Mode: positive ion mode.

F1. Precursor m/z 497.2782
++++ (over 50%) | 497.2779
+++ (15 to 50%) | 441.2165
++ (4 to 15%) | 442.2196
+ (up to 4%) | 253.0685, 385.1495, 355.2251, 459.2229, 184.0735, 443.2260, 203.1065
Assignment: [M+H]+ of C24H40N4O5S; best candidate, uncertain: Cc1c(C)c(S(=O)(=O)NC(N)=NCCCC(N)C(=O)OC(C)(C)C)c(C)c2c1OC(C)(C)CC2. This scan alone may not settle the call. RT = 7.0 min.
Annotated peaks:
  m/z 203.1065 C13H15O2+
  m/z 253.0685 C16H13OS+
  m/z 441.2165 C20H33N4O5S+
  m/z 497.2779 C24H41N4O5S+ (precursor)
Candidates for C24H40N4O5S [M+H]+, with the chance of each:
  Cc1c(C)c(S(=O)(=O)NC(N)=NCCCC(N)C(=O)OC(C)(C)C)c(C)c2c1OC(C)(C)CC2: 0.53
  none of these: 0.47

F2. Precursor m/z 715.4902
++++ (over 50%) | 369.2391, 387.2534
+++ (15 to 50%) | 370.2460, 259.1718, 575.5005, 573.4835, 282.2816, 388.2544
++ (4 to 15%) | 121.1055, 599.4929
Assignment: Tentative composition C44H68NaO6+. This ion alone may not settle the call. RT = 7.8 min.
Annotated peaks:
  m/z 259.1718 C17H23O2+
  m/z 369.2391 C22H34NaO3+

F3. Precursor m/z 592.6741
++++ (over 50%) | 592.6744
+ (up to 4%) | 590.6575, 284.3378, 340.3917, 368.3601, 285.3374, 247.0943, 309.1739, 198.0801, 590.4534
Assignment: Tentative composition C41H86N+. RT = 8.1 min

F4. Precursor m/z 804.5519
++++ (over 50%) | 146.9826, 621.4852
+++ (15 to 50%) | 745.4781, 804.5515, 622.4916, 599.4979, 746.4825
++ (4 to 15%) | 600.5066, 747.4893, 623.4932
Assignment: A weak lead: PC 36:4, C44H80NO8P, [M+Na]+. RT = 8.1 min.
Annotated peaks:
  m/z 146.9826 C2H5NaO4P+
  m/z 622.4916 C35H70NNaO4P+
  m/z 745.4781 C41H71NaO8P+
  m/z 804.5515 C44H80NNaO8P+ (precursor)

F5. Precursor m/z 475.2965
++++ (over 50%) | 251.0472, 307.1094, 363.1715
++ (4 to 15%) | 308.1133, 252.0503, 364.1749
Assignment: C28H44O4P+; most likely C28H43O4P as [M+H]+. No structure assigned. Likely class: Organic phosphoric acids and derivatives. RT = 7.0 min.
Annotated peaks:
  m/z 251.0472 C12H12O4P+
  m/z 307.1094 C16H20O4P+
  m/z 363.1715 C20H28O4P+
Candidates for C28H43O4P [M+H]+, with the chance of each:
  bis(2,4-ditert-butylphenyl) hydrogen phosphate, CC(C)(C)c1ccc(OP(=O)(O)Oc2ccc(C(C)(C)C)cc2C(C)(C)C)c(C(C)(C)C)c1: 0.30
  bis(2,6-ditert-butylphenyl) hydrogen phosphate, CC(C)(C)c1cccc(C(C)(C)C)c1OP(=O)(O)Oc1c(C(C)(C)C)cccc1C(C)(C)C: 0.07
  CC(C)(C)CC(C)(C)c1ccc(OP(=O)(O)Oc2ccc(C(C)(C)CC(C)(C)C)cc2)cc1: 0.04
  bis(3,5-ditert-butylphenyl) hydrogen phosphate, CC(C)(C)c1cc(OP(=O)(O)Oc2cc(C(C)(C)C)cc(C(C)(C)C)c2)cc(C(C)(C)C)c1: 0.03
  none of these: 0.56

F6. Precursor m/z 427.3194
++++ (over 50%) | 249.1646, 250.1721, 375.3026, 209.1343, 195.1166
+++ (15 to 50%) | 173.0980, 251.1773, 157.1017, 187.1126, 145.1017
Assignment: Tentative composition C28H43O3+. RT = 8.0 min

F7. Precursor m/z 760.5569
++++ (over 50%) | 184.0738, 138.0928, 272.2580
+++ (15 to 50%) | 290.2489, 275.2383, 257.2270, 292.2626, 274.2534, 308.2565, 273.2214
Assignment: Low-mass fragments fit 138.0928 C8H12NO+. RT = 7.9 min

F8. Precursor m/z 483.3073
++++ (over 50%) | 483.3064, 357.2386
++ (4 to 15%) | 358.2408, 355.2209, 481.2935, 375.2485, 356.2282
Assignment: Tentative composition C28H44NaO5+. This scan alone may not settle the call. RT = 7.5 min

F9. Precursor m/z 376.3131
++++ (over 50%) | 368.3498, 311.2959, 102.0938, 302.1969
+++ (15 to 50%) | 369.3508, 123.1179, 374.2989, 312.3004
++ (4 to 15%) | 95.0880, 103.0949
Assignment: Low-mass fragments fit 123.1179 C9H15+. RT = 7.1 min

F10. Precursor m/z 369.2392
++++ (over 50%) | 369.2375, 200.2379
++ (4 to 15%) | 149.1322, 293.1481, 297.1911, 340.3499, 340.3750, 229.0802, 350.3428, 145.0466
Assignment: The ion is C22H34NaO3+. This ion alone may not settle the call. RT = 7.8 min

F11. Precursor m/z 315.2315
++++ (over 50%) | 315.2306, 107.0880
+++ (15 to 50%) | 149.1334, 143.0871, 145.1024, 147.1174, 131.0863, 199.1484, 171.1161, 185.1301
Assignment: The ion is C21H31O2+. RT = 7.3 min.
Annotated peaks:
  m/z 131.0863 C10H11+
  m/z 143.0871 C11H11+
  m/z 145.1024 C11H13+
  m/z 147.1174 C11H15+
  m/z 149.1334 C11H17+
  m/z 199.1484 C15H19+
  m/z 315.2306 C21H31O2+ (precursor)

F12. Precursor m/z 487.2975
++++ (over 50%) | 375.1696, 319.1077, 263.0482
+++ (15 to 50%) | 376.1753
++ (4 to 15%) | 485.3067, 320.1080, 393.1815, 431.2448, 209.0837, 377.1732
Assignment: The ion is C29H44O4P+. This scan alone may not settle the call. RT = 6.8 min

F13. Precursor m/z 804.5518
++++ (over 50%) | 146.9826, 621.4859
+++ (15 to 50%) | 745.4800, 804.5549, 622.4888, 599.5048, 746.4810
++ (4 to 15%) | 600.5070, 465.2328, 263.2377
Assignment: A weak lead: PC 36:4, C44H80NO8P, [M+Na]+. RT = 8.1 min.
Annotated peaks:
  m/z 146.9826 C2H5NaO4P+
  m/z 263.2377 C18H31O+
  m/z 745.4800 C41H71NaO8P+
  m/z 804.5549 C44H80NNaO8P+ (precursor)

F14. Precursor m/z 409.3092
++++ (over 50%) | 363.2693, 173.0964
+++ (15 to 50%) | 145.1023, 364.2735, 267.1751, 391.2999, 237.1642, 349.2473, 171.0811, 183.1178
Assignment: Tentative composition C28H41O2+. This scan alone may not settle the call. RT = 7.1 min.
Annotated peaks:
  m/z 145.1023 C11H13+
  m/z 171.0811 C12H11O+
  m/z 173.0964 C12H13O+
  m/z 183.1178 C14H15+
  m/z 237.1642 C18H21+
  m/z 267.1751 C19H23O+
  m/z 363.2693 C26H35O+
  m/z 391.2999 C28H39O+

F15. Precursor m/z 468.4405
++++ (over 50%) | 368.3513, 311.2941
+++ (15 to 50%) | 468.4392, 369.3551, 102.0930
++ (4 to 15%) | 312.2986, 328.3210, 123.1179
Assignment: [M+H]+ of C29H57NO3; a weak lead is CCCCCCCCCCCCCCCCCC(=O)OCCN1C(C)(C)CC(O)CC1(C)C or something close to it. Likely class: Fatty Acyls. RT = 7.3 min.
Annotated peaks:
  m/z 123.1179 C9H15+
  m/z 311.2941 C20H39O2+
  m/z 328.3210 C20H42NO2+
  m/z 368.3513 C23H46NO2+
  m/z 468.4392 C29H58NO3+ (precursor)
Candidates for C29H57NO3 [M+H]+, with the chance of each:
  CCCCCCCCCCCCCCCCCC(=O)OCCN1C(C)(C)CC(O)CC1(C)C: 0.63
  none of these: 0.37

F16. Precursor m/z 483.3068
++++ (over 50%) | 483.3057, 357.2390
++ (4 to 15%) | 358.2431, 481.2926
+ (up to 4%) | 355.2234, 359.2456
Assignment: Not annotated. RT = 7.5 min

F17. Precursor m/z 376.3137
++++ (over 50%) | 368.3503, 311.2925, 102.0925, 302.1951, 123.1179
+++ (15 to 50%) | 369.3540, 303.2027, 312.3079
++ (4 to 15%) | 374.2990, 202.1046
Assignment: Low-mass fragments fit 123.1179 C9H15+, 102.0925 C5H12NO+. RT = 7.1 min

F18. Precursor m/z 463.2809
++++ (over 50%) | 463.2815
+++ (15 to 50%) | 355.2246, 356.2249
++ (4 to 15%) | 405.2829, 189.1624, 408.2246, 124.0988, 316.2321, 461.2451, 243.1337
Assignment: Tentative composition C28H40NaO4+. This scan alone may not settle the call. RT = 7.8 min

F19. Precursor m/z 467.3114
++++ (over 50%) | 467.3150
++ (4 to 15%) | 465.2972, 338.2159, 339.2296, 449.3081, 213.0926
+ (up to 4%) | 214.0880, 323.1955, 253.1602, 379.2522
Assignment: The ion is C28H44NaO4+. This ion alone may not settle the call. RT = 6.8 min

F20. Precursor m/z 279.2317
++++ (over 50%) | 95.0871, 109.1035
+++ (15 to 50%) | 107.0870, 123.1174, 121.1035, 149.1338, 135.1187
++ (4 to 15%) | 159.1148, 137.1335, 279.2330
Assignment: The ion is C18H31O2+. This scan alone may not settle the call. Much of the strong signal is not assigned to this ion. RT = 7.0 min

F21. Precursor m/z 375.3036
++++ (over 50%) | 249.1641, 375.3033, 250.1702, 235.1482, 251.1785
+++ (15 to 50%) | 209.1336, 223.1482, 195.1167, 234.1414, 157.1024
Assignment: Tentative composition C28H39+. May be an in-source fragment. RT = 7.9 min.
Annotated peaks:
  m/z 157.1024 C12H13+
  m/z 195.1167 C15H15+
  m/z 209.1336 C16H17+
  m/z 223.1482 C17H19+
  m/z 234.1414 C18H18+•
  m/z 235.1482 C18H19+
  m/z 249.1641 C19H21+
  m/z 375.3033 C28H39+ (precursor)

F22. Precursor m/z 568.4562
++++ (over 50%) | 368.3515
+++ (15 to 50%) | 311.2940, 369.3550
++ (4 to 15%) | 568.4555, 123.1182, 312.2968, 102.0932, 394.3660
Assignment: C33H62NO6+; most likely C33H61NO6 as [M+H]+. No structure assigned. RT = 7.4 min.
Annotated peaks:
  m/z 123.1182 C9H15+
  m/z 311.2940 C20H39O2+
  m/z 368.3515 C23H46NO2+
  m/z 568.4555 C33H62NO6+ (precursor)
Candidates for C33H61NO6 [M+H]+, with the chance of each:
  CCCCCCCCCCCCCCCCCC(=O)OCCN1C(C)(C)CC(OC(=O)CCC(=O)O)CC1(C)C (in silico): 0.21
  none of these: 0.79

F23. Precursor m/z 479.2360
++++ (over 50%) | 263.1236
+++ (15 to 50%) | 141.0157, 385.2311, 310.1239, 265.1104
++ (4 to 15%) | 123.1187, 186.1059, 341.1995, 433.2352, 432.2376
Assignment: Tentative composition C22H36N2NaO8+. This scan alone may not settle the call. RT = 6.8 min.
Annotated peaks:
  m/z 433.2352 C21H34N2NaO6+

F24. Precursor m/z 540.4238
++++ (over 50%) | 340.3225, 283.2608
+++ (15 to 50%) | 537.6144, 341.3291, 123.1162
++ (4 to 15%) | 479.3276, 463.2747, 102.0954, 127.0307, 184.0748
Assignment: Tentative composition C31H58NO6+. RT = 6.9 min.
Annotated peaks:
  m/z 123.1162 C9H15+
  m/z 340.3225 C21H42NO2+

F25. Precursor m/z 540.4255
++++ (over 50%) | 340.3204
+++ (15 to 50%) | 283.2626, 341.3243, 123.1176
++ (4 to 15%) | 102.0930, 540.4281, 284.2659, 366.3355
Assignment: C31H58NO6+; most likely C31H57NO6 as [M+H]+. No structure assigned. Likely class: Fatty Acyls. RT = 6.8 min.
Annotated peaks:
  m/z 123.1176 C9H15+
  m/z 283.2626 C18H35O2+
  m/z 340.3204 C21H42NO2+
  m/z 366.3355 C23H44NO2+
  m/z 540.4281 C31H58NO6+ (precursor)
Candidates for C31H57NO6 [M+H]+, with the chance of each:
  CCCCCCCCCCCCCCCC(=O)OCCN1C(C)(C)CC(OC(=O)CCC(=O)O)CC1(C)C (in silico): 0.23
  none of these: 0.77

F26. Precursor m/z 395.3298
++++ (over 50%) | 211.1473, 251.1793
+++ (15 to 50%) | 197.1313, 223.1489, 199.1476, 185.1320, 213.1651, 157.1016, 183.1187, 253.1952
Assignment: The ion is C28H43O+. RT = 8.1 min

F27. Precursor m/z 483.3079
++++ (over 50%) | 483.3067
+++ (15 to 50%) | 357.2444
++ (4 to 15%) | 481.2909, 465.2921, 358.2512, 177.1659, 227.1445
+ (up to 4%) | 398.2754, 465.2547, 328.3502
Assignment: C28H44NaO5+; most likely C28H44O5 as [M+Na]+. No structure assigned. This scan alone may not settle the call. RT = 7.5 min.
Annotated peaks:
  m/z 227.1445 C16H19O+
  m/z 357.2444 C23H33O3+
  m/z 483.3067 C28H44NaO5+ (precursor)

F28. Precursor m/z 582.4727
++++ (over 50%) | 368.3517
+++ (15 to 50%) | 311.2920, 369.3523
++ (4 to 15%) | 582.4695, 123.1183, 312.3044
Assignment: Tentative composition C34H64NO6+. This scan alone may not settle the call. RT = 7.9 min.
Annotated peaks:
  m/z 123.1183 C9H15+
  m/z 368.3517 C23H46NO2+
  m/z 582.4695 C34H64NO6+ (precursor)

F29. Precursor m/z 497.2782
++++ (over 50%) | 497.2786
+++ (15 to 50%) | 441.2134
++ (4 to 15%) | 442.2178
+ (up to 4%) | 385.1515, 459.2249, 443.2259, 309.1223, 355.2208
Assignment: Tentative composition C24H41N4O5S+. This scan alone may not settle the call. RT = 7.0 min

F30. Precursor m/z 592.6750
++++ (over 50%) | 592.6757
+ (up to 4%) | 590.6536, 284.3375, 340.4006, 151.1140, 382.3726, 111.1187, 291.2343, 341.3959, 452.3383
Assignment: The ion is C41H86N+. This scan alone may not settle the call. RT = 8.1 min

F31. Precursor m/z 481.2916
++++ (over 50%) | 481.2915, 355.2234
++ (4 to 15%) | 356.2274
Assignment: C28H42NaO5+; most likely C28H42O5 as [M+Na]+. No structure assigned. Likely class: Prenol lipids. This scan alone may not settle the call. RT = 7.3 min.
Annotated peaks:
  m/z 355.2234 C21H32NaO3+
  m/z 481.2915 C28H42NaO5+ (precursor)
Candidates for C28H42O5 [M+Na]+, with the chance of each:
  Chaxine B, CC(C)C(C)C=CC(C)C1CCC2C(=CC(=O)OC3(C)CCC(O)CC3=O)C(=O)CCC21C: 0.29
  CC(C)C(C)C=CC(C)C1CCC2C(=CC(=O)OC3CCC(C)(O)C(=O)C3)C(=O)CCC21C: 0.04
  none of these: 0.67

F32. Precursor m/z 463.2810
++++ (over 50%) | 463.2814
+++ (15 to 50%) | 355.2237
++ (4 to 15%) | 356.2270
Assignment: C28H40NaO4+; most likely C28H40O4 as [M+Na]+. No structure assigned. RT = 7.7 min.
Annotated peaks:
  m/z 355.2237 C21H32NaO3+
  m/z 463.2814 C28H40NaO4+ (precursor)
Candidates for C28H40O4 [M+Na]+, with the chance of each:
  Jiangxienone, CC(C)C(C)C=CC(C)C1CCC2C(=CC(=O)OC3(C)CCC=CC3=O)C(=O)CCC21C: 0.48
  none of these: 0.52

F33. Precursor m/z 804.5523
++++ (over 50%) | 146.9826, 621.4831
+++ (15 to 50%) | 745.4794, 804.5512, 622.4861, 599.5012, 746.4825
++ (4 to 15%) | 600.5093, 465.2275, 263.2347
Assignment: A weak lead: PC 36:4, C44H80NO8P, [M+Na]+. RT = 8.2 min.
Annotated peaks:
  m/z 146.9826 C2H5NaO4P+
  m/z 263.2347 C16H32NaO+
  m/z 600.5093 C33H72NNaO4P+
  m/z 745.4794 C41H71NaO8P+
  m/z 804.5512 C44H80NNaO8P+ (precursor)

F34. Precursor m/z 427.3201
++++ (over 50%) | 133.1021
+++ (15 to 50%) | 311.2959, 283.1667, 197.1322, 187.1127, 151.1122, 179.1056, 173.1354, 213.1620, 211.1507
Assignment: Tentative composition C28H43O3+. Likely class: Steroids and steroid derivatives. RT = 6.9 min.
Annotated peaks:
  m/z 133.1021 C10H13+
  m/z 151.1122 C10H15O+
  m/z 187.1127 C13H15O+
  m/z 197.1322 C15H17+
  m/z 311.2959 C20H39O2+

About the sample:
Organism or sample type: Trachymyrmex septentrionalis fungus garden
Acquired on: maXis
Method: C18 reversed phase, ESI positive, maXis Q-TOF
Extract: dichloromethane:methanol 2:1
Material: fungus garden
Project: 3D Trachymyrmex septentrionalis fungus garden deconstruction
